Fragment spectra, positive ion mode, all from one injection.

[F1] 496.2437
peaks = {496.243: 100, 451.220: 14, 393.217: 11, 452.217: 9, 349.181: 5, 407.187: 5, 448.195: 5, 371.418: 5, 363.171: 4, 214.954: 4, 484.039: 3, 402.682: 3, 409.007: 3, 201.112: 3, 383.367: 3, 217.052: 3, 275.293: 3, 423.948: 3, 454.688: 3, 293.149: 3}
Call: Neutral losses: CH3NO to 451.220. Tentative formulas, best first: C27H34N3O6+ (54% of fragment height). Elutes at 162 s.

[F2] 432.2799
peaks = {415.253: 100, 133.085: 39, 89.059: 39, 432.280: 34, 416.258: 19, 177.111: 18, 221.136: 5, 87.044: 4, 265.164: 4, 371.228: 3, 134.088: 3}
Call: [M+NH4]+ of C18H38O10, probably Nonaethylene glycol, OCCOCCOCCOCCOCCOCCOCCOCCOCCO. Likely class: Organooxygen compounds. Elutes at 159 s.
Ranked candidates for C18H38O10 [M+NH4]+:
  Nonaethylene glycol, OCCOCCOCCOCCOCCOCCOCCOCCOCCO, p=0.87
  other, p=0.13
Peak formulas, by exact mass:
  m/z 432.280 C18H42NO10+ precursor
  m/z 415.253 C18H39O10+
  m/z 133.085 C6H13O3+ (*CCOCCOCCO)
  m/z 89.059 C4H9O2+ (*CCOCCO)

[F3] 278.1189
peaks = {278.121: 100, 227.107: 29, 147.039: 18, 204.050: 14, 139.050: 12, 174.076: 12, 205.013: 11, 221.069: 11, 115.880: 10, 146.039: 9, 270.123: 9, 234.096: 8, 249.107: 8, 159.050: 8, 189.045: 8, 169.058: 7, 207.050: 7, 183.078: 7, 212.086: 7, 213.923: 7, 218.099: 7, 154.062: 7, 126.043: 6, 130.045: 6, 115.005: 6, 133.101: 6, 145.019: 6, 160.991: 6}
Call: Neutral losses: C2H4O2 to 218.099. Elutes at 171 s.

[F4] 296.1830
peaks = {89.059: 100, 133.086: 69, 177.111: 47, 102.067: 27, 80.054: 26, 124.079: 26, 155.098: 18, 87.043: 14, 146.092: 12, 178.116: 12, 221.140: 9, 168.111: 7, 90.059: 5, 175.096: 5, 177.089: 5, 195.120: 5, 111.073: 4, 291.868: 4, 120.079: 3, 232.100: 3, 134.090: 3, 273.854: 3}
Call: Small ions: 89.059 C4H9O2+, 87.043 C4H7O2+. Commonly read as 89.059 (polyethylene glycol unit), though other structures fit. Elutes at 178 s.

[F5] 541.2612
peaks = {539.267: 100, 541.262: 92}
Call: Tentative composition C22H46KO12+. This ion alone may not settle the call. Elutes at 168 s.

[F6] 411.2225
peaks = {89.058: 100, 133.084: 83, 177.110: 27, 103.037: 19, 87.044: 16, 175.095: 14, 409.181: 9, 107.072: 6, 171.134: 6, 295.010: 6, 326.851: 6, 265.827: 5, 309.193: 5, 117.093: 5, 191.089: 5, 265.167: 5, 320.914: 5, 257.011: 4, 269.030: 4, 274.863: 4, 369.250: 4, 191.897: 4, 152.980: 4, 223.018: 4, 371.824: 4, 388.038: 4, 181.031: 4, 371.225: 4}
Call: Tentative composition C18H35O10+. A better scan would help confirm this. Some main peaks are unassigned, so the spectrum may be mixed. Elutes at 156 s.

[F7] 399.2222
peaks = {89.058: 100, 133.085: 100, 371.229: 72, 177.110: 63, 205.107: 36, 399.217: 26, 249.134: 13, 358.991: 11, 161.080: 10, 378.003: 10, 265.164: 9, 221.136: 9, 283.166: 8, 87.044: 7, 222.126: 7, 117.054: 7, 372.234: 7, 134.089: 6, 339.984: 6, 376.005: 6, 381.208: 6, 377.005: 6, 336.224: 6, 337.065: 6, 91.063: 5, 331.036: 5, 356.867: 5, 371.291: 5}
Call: C17H35O10+; most likely C17H34O10 as [M+H]+. No structure assigned. A better scan would help confirm this. Elutes at 167 s.
Ranked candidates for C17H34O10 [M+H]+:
  O=C(O)CCOCCOCCOCCOCCOCCOCCOCCO, p=0.31
  COC(=O)COCCOCCOCCOCCOCCOCCOCCO, p=0.03
  other, p=0.66
Peak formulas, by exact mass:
  m/z 399.217 C17H35O10+ precursor
  m/z 371.229 C16H35O9+
  m/z 265.164 C12H25O6+
  m/z 249.134 C11H21O6+
  m/z 205.107 C9H17O5+
  m/z 161.080 C7H13O4+
  m/z 133.085 C6H13O3+
  m/z 117.054 C5H9O3+
  m/z 87.044 C4H7O2+

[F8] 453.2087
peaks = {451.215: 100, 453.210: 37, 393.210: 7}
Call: Ion formula C18H38KO10+; adduct and structure open. This ion alone may not settle the call. Some main peaks are unassigned, so the spectrum may be mixed. Elutes at 158 s.

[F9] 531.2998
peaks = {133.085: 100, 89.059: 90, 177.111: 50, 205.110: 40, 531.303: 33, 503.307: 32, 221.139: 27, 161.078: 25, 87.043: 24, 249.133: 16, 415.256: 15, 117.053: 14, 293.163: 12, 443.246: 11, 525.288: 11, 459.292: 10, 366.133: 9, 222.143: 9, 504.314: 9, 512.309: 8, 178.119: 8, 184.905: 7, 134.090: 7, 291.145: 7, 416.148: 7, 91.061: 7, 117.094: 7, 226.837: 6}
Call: Tentative composition C23H47O13+. A better scan would help confirm this. Elutes at 185 s.

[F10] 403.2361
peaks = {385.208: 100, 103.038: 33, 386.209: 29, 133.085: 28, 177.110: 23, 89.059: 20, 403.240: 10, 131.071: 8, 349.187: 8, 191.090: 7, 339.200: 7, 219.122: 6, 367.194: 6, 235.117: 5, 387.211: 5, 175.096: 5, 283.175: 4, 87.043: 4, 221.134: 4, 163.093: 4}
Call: Probably not a sample metabolite as such: magnesium adduct ion, MgC14H36N4O6Na+. Elutes at 153 s.

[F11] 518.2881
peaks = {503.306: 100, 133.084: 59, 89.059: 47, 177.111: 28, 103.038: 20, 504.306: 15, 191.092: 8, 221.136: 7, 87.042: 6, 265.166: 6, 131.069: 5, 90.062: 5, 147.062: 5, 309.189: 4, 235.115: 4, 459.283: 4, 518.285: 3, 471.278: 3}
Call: Small ions: 103.038 C4H7O3+, 89.059 C4H9O2+. Commonly read as 89.059 (polyethylene glycol unit), though other structures fit. Elutes at 171 s.

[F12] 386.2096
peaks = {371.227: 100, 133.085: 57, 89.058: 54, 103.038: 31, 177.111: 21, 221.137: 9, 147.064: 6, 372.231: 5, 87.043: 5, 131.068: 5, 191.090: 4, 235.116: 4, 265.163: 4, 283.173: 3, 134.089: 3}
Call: Probably not a sample metabolite as such: magnesium adduct ion, MgC13H34N2O9+. Elutes at 152 s.

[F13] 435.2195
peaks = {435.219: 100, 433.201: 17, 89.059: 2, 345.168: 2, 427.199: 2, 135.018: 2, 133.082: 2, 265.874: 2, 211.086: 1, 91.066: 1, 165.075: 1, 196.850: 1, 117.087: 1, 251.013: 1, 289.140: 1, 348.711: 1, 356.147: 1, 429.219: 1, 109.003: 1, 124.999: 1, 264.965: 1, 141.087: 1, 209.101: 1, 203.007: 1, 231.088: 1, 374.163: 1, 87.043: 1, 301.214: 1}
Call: Tentative composition C18H36NaO10+. This ion alone may not settle the call. Elutes at 176 s.

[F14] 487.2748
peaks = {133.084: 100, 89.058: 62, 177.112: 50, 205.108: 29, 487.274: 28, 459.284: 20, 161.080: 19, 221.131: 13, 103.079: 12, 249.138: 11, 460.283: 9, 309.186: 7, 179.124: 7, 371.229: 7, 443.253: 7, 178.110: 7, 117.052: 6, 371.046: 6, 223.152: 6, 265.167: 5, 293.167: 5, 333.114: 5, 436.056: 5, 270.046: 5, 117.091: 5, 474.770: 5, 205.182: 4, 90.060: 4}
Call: C21H43O12+; most likely C21H42O12 as [M+H]+. No structure assigned. Elutes at 180 s.

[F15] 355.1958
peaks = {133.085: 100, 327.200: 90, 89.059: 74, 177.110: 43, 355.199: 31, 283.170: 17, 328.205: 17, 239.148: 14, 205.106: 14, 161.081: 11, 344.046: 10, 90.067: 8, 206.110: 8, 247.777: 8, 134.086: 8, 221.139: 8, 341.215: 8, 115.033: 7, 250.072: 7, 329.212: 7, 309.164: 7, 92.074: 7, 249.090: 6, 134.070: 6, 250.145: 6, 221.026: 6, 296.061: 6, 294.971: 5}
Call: C15H31O9+; most likely C15H30O9 as [M+H]+. No structure assigned. Elutes at 160 s.
Ranked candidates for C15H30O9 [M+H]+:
  O=COCCOCCOCCOCCOCCOCCOCCO (in silico), p=0.19
  other, p=0.81
Peak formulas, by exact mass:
  m/z 355.199 C15H31O9+ precursor
  m/z 327.200 C14H31O8+
  m/z 239.148 C10H23O6+
  m/z 221.139 C10H21O5+
  m/z 205.106 C9H17O5+
  m/z 161.081 C7H13O4+
  m/z 133.085 C6H13O3+
  m/z 89.059 C4H9O2+

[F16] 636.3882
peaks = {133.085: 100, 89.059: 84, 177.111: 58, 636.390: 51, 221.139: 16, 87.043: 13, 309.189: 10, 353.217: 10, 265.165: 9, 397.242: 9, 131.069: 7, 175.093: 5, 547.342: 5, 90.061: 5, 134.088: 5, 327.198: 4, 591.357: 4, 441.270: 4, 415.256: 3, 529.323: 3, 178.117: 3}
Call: Small ions: 89.059 C4H9O2+, 87.043 C4H7O2+. Commonly read as 89.059 (polyethylene glycol unit), though other structures fit. Elutes at 183 s.

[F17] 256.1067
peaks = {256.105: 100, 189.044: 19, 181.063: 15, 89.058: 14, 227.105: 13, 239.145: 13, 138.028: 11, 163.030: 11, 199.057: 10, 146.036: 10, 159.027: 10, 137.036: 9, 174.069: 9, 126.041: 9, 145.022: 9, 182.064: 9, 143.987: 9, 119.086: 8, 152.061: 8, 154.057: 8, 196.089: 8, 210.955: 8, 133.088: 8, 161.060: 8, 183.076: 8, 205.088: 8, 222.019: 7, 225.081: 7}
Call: Small ions: 119.086 C9H11+. Elutes at 166 s.

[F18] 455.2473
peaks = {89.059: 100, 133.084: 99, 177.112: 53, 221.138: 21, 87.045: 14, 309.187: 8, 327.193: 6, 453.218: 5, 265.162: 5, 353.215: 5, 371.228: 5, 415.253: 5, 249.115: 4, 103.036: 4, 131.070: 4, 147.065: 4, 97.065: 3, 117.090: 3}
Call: Tentative composition C20H39O11+. A better scan would help confirm this. Elutes at 162 s.
Peak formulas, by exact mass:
  m/z 371.228 C16H35O9+
  m/z 353.215 C16H33O8+
  m/z 221.138 C10H21O5+
  m/z 89.059 C4H9O2+
  m/z 87.045 C4H7O2+

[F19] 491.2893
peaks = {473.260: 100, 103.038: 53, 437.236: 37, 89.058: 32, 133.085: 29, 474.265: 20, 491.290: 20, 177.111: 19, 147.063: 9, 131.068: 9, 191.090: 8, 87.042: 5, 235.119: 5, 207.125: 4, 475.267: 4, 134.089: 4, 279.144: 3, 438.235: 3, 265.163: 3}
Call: Tentative composition C28H44O5P+. The call may need more than this one scan. Elutes at 165 s.

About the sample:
Source: Homo sapiens
Mass spectrometer: maXis impact HD
Study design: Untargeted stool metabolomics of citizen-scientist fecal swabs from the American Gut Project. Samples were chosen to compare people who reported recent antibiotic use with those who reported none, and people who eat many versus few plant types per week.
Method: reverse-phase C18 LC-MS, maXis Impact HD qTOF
Material: stool (fecal swab)
Extract: 90% ethanol-water
Dataset: American Gut Phase 1 - Metabolomics
